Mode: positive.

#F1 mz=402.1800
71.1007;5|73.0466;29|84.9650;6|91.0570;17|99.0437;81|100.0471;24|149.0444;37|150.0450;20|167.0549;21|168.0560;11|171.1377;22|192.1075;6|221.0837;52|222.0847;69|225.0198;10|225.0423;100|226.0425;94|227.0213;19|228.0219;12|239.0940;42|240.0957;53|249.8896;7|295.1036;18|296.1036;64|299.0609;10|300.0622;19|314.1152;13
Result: Small ions: 171.1377 C10H19O2+, 149.0444 C5H9O5+, 99.0437 C5H7O2+. It comes off at 28.6 min.

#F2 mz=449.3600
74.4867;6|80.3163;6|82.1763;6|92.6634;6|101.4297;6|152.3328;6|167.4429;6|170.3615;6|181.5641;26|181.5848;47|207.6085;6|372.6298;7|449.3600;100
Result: The ion is C26H50NaO4+. This ion alone may not settle the call. It comes off at 28.4 min.

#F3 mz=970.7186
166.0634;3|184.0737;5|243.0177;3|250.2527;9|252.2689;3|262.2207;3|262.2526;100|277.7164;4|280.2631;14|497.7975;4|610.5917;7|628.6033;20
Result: Tentatively the lipid Hex2Cer 42:3;O2 (C54H99NO13, [M+H]+). It comes off at 28.4 min.
Annotated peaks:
- m/z 250.2527 C17H32N+
- m/z 262.2526 C18H32N+
- m/z 280.2631 C18H34NO+
- m/z 610.5917 C42H76NO+
- m/z 628.6033 C42H78NO2+

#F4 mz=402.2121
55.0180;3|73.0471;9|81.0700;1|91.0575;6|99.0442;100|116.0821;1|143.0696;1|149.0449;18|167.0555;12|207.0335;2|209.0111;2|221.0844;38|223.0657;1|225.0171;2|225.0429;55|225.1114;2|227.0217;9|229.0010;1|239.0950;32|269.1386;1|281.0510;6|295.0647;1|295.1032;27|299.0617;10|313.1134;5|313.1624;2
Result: Reads as siloxane background ion. It comes off at 28.6 min.

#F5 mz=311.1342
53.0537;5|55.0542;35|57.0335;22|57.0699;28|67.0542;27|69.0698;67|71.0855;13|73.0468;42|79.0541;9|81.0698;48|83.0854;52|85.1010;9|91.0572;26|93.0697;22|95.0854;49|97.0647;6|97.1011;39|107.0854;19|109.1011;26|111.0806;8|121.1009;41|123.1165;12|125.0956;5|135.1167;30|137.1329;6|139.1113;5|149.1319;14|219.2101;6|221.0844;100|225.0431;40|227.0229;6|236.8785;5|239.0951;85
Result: Reads as metal adduct ion. It comes off at 28.4 min.

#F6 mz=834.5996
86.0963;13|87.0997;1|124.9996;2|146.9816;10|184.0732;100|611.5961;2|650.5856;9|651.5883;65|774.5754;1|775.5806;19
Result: Ion C48H85NO8P+, likely [M+H]+ of C48H84NO8P; structure open. Likely class: Glycerophospholipids. A better scan would help confirm this. It comes off at 28.6 min.
Annotated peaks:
- m/z 86.0963 C5H12N+
- m/z 184.0732 C5H15NO4P+
- m/z 650.5856 C44H76NO2+
- m/z 651.5883 C41H79O5+

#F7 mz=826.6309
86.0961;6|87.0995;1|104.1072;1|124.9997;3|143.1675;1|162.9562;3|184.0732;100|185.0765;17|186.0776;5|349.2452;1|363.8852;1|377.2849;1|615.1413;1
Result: Best ion formula, uncertain: C47H89NO8P+. Likely class: Glycerophospholipids. It comes off at 28.6 min.
Annotated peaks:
- m/z 86.0961 C5H12N+
- m/z 184.0732 C5H15NO4P+

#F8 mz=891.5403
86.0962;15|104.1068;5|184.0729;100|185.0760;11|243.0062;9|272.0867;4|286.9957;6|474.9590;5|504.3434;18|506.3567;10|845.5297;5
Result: Small ions: 104.1068 C5H14NO+, 86.0962 C5H12N+. It comes off at 28.5 min.

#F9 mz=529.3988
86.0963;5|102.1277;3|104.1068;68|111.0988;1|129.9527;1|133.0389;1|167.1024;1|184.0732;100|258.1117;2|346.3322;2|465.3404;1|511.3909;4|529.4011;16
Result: Small ions: 104.1068 C5H14NO+, 86.0963 C5H12N+. Possible markers: 104.1068 (choline). Tentative formulas, best first: C25H58N2O7P+ (score 0.30, explains 84%). It comes off at 28.5 min.

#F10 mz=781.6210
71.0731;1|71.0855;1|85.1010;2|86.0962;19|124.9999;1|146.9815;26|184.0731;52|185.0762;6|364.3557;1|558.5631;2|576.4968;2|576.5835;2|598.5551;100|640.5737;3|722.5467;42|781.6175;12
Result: Ion C43H87N2NaO6P+, likely [M+Na]+ of C43H87N2O6P; structure open. Likely class: Sphingolipids. A better scan would help confirm this. It comes off at 28.5 min.
Annotated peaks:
- m/z 86.0962 C5H12N+
- m/z 146.9815 C2H5NaO4P+
- m/z 598.5551 C40H72NO2+
- m/z 781.6175 C43H87N2NaO6P+ (precursor)

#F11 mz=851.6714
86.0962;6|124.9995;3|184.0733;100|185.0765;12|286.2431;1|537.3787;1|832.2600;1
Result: Tentatively the lipid PC O-42:5 (C50H92NO7P, [M+H]+). The selected precursor is its M+1 isotope peak. It comes off at 28.6 min.

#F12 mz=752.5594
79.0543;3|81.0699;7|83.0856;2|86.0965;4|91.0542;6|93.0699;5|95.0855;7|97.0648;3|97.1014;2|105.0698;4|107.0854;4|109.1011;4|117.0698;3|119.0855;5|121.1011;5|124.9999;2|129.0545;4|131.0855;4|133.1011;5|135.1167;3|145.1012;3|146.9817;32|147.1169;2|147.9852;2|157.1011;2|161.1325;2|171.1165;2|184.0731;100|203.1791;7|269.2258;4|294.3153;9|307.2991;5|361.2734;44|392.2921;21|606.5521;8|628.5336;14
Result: Best ion formula, uncertain: C43H79NO7P+. Likely class: Glycerophospholipids. A better scan would help confirm this. It comes off at 28.4 min.
Annotated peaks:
- m/z 81.0699 C6H9+
- m/z 91.0542 C7H7+
- m/z 93.0699 C7H9+
- m/z 95.0855 C7H11+
- m/z 105.0698 C8H9+
- m/z 107.0854 C8H11+
- m/z 109.1011 C8H13+
- m/z 119.0855 C9H11+
- m/z 121.1011 C9H13+
- m/z 129.0545 C6H9O3+
- m/z 133.1011 C10H13+
- m/z 184.0731 C5H15NO4P+
- m/z 203.1791 C15H23+
- m/z 269.2258 C20H29+
- m/z 294.3153 C20H40N+
- m/z 307.2991 C21H39O+
- m/z 361.2734 C23H37O3+
- m/z 392.2921 C20H43NO4P+

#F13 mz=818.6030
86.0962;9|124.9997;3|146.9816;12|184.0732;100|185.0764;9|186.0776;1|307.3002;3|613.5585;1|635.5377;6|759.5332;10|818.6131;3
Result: Ion C48H85NO7P+, likely [M+H]+ of C48H84NO7P; structure open. Likely class: Glycerophospholipids. It comes off at 28.4 min.
Annotated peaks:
- m/z 86.0962 C5H12N+
- m/z 184.0732 C5H15NO4P+
- m/z 818.6131 C48H85NO7P+ (precursor)

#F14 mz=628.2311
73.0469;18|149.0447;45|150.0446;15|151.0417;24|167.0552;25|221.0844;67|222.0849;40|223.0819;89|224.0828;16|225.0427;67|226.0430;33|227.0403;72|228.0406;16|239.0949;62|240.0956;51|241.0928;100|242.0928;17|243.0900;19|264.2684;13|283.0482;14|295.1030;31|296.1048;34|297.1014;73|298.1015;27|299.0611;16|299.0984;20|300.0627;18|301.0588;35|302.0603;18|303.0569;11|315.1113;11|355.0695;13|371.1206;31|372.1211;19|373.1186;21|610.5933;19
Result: Not annotated. It comes off at 28.6 min.

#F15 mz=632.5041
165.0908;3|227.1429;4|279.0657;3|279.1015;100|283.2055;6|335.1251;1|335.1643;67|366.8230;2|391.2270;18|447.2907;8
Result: Tentative formulas, best first: C42H66NO3+ (score 0.78, explains 81%). Under C42H66NO3+: fragment formulas: 391.2270 C26H31O3+, 335.1643 C22H23O3+, 283.2055 C20H27O+, 279.1015 C18H15O3+, 227.1429 C16H19O+. It comes off at 28.5 min.

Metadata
Organism: Homo sapiens
Instrument: Orbitrap Eclipse
Study design: Lipidomics of NIST SRM 1950 reference plasma was used to test a capillary LC/nanoelectrospray method on an Orbitrap Tribrid instrument. MS/MS acquisition in the Orbitrap analyzer was compared with acquisition in the quadrupole linear ion trap (QLT), each in triplicate.
Material: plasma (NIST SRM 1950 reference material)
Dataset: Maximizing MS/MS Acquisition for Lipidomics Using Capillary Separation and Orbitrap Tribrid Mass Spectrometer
